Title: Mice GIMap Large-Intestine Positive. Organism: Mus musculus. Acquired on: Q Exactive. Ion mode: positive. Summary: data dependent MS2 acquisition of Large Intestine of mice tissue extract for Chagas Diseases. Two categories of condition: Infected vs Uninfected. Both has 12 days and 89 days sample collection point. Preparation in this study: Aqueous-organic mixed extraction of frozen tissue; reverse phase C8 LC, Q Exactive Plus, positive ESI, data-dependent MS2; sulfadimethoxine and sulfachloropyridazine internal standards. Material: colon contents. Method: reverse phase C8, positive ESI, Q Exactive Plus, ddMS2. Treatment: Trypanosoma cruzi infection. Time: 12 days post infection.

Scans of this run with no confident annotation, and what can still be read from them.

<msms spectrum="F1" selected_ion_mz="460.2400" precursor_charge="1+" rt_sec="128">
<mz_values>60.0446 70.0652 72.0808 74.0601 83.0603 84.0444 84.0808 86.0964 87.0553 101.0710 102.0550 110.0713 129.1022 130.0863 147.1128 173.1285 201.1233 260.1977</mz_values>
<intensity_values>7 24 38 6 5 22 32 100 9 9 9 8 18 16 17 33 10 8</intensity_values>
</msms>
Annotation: Likely formula C19H33N5O8 ([M+H]+, ion C19H34N5O8+).
Peak assignments: 60.0446 C2H6NO+ | 70.0652 C4H8N+ | 72.0808 C4H10N+ | 74.0601 C3H8NO+ | 83.0603 C4H7N2+ | 84.0444 C4H6NO+ | 84.0808 C5H10N+ | 86.0964 C5H12N+ | 87.0553 C3H7N2O+ | 101.0710 C4H9N2O+ | 102.0550 C4H8NO2+ | 110.0713 C5H8N3+ | 129.1022 C6H13N2O+ | 130.0863 C6H12NO2+ | 147.1128 C6H15N2O2+ | 173.1285 C8H17N2O2+ | 201.1233 C9H17N2O3+ | 260.1977 C12H26N3O3+

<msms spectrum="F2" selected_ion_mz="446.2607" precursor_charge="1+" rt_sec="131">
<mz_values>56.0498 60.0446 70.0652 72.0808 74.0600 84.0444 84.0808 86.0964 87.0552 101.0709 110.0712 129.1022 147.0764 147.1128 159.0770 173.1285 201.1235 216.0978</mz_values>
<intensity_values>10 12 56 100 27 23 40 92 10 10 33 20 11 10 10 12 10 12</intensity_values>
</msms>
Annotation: Likely formula C19H35N5O7 ([M+H]+, ion C19H36N5O7+). This scan alone may not settle the call.
Peak assignments: 56.0498 C3H6N+ | 60.0446 C2H6NO+ | 70.0652 C4H8N+ | 72.0808 C4H10N+ | 74.0600 C3H8NO+ | 84.0444 C4H6NO+ | 84.0808 C5H10N+ | 86.0964 C5H12N+ | 87.0552 C3H7N2O+ | 101.0709 C4H9N2O+ | 110.0712 C5H8N3+ | 129.1022 C6H13N2O+ | 147.0764 C5H11N2O3+ | 147.1128 C6H15N2O2+ | 159.0770 C6H11N2O3+ | 173.1285 C8H17N2O2+ | 201.1235 C9H17N2O3+ | 216.0978 C8H14N3O4+
Candidates for C19H35N5O7 [M+H]+, with the chance of each: 0.10 CC(C)CC(NC(=O)C(CO)NC(=O)C(NC(=O)C(N)CCC(N)=O)C(C)C)C(=O)O (in silico) | 0.04 CCC(C)C(NC(=O)C(CO)NC(=O)C(NC(=O)C(N)CCC(N)=O)C(C)C)C(=O)O (in silico) | 0.86 not listed

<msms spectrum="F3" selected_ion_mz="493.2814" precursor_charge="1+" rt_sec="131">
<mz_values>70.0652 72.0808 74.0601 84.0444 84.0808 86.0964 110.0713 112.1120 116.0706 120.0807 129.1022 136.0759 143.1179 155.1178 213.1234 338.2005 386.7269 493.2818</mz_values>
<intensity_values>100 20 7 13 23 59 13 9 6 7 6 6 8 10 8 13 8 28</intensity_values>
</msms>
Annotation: Likely formula C28H36N4O4 ([M+H]+, ion C28H37N4O4+). This scan alone may not settle the call.
Peak assignments: 70.0652 C4H8N+ | 72.0808 C4H10N+ | 74.0601 C3H8NO+ | 84.0444 C4H6NO+ | 84.0808 C5H10N+ | 86.0964 C5H12N+ | 110.0713 C5H8N3+ | 112.1120 C7H14N+ | 116.0706 C5H10NO2+ | 120.0807 C8H10N+ | 129.1022 C6H13N2O+ | 136.0759 C8H10NO+ | 143.1179 C7H15N2O+ | 155.1178 C8H15N2O+ | 213.1234 C10H17N2O3+ | 338.2005 C21H26N2O2+• | 493.2818 precursor
Candidates for C28H36N4O4 [M+H]+, with the chance of each: 0.30 O=C1C2c3cc(ccc3OC2c2ccc(O)cc2)C2CC(O)=NCCCN1CCCCNCCCN2 | 0.15 O=C1CC2NCCCNCCCCN(CCCN1)C(=O)C1c3c(cccc32)OC1c1ccc(O)cc1 | 0.06 O=C1CC2NCCCNCCCCN(CCCN1)C(=O)C=Cc1ccc(O)c(c1)Oc1ccc2cc1 | 0.49 not listed
